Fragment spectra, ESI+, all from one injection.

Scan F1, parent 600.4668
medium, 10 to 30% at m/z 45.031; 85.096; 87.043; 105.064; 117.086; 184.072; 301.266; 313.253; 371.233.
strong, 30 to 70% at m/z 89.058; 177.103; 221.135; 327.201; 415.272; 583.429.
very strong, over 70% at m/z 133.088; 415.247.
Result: Low-mass fragments fit 105.064 C3H9N2O2+, 87.043 C4H7O2+. Formula: undetermined. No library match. Observed at 42 s.

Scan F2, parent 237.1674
weak, up to 10% at m/z 43.017 [C2H3O+]; 67.047; 81.063; 97.098; 103.067; 105.070 [C8H9+]; 107.085 [C8H11+]; 122.059; 157.055; 161.130.
medium, 10 to 30% at m/z 41.037 [C3H5+]; 93.073; 103.055 [C8H7+]; 120.085.
strong, 30 to 70% at m/z 45.034 [C2H5O+].
very strong, over 70% at m/z 59.048 [C3H7O+].
Result: Tentative composition C11H25O5+. Likely class: Organooxygen compounds. Observed at 42 s.
Chance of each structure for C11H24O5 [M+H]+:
CC(O)COC(C)COC(C)COCCO, p=12%
CC(CO)OCC(C)OCC(C)OCCO (in silico), p=3%
other, p=85%

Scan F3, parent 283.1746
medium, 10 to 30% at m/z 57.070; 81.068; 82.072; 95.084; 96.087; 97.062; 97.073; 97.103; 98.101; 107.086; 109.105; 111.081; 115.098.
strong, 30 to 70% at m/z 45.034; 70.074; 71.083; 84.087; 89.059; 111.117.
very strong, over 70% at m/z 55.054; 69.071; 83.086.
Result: Low-mass fragments fit 111.117 C8H15+, 107.086 C8H11+, 89.059 C4H9O2+, 83.086 C6H11+, 69.071 C5H9+, 57.070 C4H9+, 55.054 C4H7+, 45.034 C2H5O+. Formula: undetermined. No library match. The spectrum may be mixed. Observed at 42 s.

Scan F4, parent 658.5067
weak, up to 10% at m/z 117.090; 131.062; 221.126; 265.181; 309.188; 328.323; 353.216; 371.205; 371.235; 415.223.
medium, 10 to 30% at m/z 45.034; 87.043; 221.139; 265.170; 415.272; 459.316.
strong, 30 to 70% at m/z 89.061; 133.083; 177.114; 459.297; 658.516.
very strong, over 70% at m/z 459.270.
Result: Low-mass fragments fit 87.043 C4H7O2+, 45.034 C2H5O+. Formula: undetermined. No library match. Observed at 42 s.

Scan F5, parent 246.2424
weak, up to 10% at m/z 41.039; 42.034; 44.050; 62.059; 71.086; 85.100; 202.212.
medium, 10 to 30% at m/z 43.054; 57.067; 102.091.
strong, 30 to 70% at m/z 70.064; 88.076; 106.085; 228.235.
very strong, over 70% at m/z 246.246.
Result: Low-mass fragments fit 106.085 C4H12NO2+, 88.076 C4H10NO+, 85.100 C6H13+, 71.086 C5H11+, 62.059 C2H8NO+, 44.050 C2H6N+, 43.054 C3H7+, 42.034 C2H4N+, 41.039 C3H5+. Formula: undetermined. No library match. Observed at 43 s.

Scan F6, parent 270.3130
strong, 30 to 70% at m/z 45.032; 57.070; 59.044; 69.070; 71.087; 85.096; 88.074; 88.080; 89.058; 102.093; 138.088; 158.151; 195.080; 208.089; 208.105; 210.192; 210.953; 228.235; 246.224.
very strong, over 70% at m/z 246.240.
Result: Tentative composition C18H40N+. The call may need more than this one scan. Some main peaks are unassigned, so the spectrum may be mixed. The spectrum may be mixed. Observed at 43 s.

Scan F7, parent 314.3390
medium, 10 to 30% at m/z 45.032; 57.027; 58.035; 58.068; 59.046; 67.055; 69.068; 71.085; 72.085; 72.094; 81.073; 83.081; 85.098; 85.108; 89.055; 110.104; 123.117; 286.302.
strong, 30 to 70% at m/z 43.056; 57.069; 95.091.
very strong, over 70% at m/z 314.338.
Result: Low-mass fragments fit 71.085 C5H11+, 69.068 C5H9+, 67.055 C5H7+, 57.069 C4H9+, 45.032 C2H5O+. Formula: undetermined. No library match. Observed at 43 s.

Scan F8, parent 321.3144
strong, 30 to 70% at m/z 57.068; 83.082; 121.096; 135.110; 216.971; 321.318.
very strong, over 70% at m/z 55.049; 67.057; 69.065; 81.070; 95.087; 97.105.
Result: Tentative composition C22H41O+. Another ion of the same compound would help confirm this. Some main peaks are unassigned, so the spectrum may be mixed. Observed at 43 s.

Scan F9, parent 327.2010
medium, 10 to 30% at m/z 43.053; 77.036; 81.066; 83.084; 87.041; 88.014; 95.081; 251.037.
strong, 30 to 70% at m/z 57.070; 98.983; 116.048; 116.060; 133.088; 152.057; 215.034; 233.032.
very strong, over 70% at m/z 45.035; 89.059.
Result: [M+H]+ of C14H30O8; best candidate, uncertain: heptaethylene glycol, OCCOCCOCCOCCOCCOCCOCCO. Some main peaks are unassigned, so the spectrum may be mixed. Observed at 43 s.

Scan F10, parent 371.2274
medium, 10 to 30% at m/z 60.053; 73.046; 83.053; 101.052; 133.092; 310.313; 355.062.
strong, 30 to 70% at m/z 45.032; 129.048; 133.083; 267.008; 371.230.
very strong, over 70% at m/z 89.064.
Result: Tentative composition C17H31N4O5+. The call may need more than this one scan. Some main peaks are unassigned, so the spectrum may be mixed. Observed at 43 s.

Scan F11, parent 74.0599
strong, 30 to 70% at m/z 43.016; 44.049 [C2H6N+]; 45.037; 46.064 [C2H8N+]; 46.067; 56.050 [C3H6N+]; 57.033 [C3H5O+]; 57.041.
very strong, over 70% at m/z 42.034 [C2H4N+].
Result: Likely formula C3H7NO ([M+H]+, ion C3H8NO+). Observed at 43 s.
Chance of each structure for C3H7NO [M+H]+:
Aminoacetone, CC(=O)CN, p=30%
N-Methylacetamide, CNC(C)=O, p=13%
2-(methylamino)acetaldehyde, CNCC=O, p=8%
1-methylaziridin-2-ol, CN1CC1O, p=4%
Alaninal, CC(N)C=O, p=4%
other, p=41%

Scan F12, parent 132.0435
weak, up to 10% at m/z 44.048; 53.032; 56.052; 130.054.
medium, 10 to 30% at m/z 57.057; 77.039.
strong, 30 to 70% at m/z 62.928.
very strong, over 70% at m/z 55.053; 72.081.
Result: Tentative composition C8H6NO+. Possibly formed in the source. Some main peaks are unassigned, so the spectrum may be mixed. Observed at 44 s.

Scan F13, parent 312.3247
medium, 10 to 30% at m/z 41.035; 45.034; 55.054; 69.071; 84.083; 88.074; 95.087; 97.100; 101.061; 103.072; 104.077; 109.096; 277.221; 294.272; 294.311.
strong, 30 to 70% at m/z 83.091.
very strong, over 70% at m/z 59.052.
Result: Composition C20H42NO+; not identified further. Another ion of the same compound would help confirm this. The spectrum may be mixed. Observed at 44 s.

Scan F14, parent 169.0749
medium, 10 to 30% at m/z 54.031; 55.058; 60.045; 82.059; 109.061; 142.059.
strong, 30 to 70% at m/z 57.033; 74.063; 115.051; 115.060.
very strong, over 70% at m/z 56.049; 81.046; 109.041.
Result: Low-mass fragments fit 81.046 C4H5N2+, 60.045 C2H6NO+. Formula: undetermined. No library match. Observed at 44 s.

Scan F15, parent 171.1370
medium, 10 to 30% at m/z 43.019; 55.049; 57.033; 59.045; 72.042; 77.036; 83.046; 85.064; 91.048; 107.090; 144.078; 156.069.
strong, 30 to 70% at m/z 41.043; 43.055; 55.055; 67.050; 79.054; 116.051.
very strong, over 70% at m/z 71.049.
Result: Tentative composition C10H19O2+. Observed at 44 s.

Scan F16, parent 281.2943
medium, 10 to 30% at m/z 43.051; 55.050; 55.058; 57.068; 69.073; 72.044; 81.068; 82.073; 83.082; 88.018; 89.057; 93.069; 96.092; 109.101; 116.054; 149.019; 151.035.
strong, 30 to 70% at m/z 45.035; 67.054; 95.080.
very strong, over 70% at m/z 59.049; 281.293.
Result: Low-mass fragments fit 109.101 C8H13+, 72.044 C3H6NO+, 59.049 C3H7O+. Formula: undetermined. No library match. The spectrum may be mixed. Observed at 44 s.

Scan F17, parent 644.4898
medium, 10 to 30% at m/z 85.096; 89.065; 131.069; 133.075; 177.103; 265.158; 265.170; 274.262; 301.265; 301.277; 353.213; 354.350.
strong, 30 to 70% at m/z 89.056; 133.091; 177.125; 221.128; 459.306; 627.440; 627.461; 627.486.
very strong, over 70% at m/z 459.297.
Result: Tentative composition C32H70NO11+. A better scan would help confirm this. Some main peaks are unassigned, so the spectrum may be mixed. Observed at 44 s.

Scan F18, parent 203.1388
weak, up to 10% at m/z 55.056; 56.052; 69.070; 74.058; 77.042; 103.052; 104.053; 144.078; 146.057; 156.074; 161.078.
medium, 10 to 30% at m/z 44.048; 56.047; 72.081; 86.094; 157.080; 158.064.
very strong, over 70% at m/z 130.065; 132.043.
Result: Tentative composition C9H19N2O3+. The call may need more than this one scan. Some main peaks are unassigned, so the spectrum may be mixed. The spectrum may be mixed. Observed at 45 s.

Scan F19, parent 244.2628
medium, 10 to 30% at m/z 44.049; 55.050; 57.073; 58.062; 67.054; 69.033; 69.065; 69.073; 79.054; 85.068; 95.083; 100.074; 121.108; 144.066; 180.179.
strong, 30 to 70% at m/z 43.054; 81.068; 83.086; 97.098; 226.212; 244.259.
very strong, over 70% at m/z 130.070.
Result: Low-mass fragments fit 44.049 C2H6N+, 43.054 C3H7+. Formula: undetermined. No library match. The spectrum may be mixed. Observed at 45 s.

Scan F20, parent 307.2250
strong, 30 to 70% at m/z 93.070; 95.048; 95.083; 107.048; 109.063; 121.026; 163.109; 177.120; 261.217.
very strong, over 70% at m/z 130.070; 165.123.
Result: Tentative composition C19H31O3+. The call may need more than this one scan. Some main peaks are unassigned, so the spectrum may be mixed. Observed at 45 s.

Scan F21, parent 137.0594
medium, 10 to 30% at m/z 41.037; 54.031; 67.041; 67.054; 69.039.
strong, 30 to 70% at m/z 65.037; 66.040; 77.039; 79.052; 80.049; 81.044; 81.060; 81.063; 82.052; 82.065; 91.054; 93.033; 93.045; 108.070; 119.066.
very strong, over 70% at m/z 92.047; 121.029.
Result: Tentative composition C8H9O2+. Possibly formed in the source. Some main peaks are unassigned, so the spectrum may be mixed. Observed at 46 s.

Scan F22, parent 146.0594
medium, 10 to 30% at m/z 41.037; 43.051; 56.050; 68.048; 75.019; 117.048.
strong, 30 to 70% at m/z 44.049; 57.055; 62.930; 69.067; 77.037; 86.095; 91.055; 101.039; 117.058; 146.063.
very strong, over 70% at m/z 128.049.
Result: Composition C9H8NO+; not identified further. Observed at 46 s.

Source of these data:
Species: Homo sapiens
Mass spectrometer: ABI Sciex 6600 TripleTOF
This injection: genotype: wild type; material: Cultured cells; strain: PLC/PRF/5 (PLC) hepatocellular carcinoma cell line; chromatography: HILIC; ACQUITY UPLC BEH Amide (100 x 2.1mm,1.7um)
Dataset: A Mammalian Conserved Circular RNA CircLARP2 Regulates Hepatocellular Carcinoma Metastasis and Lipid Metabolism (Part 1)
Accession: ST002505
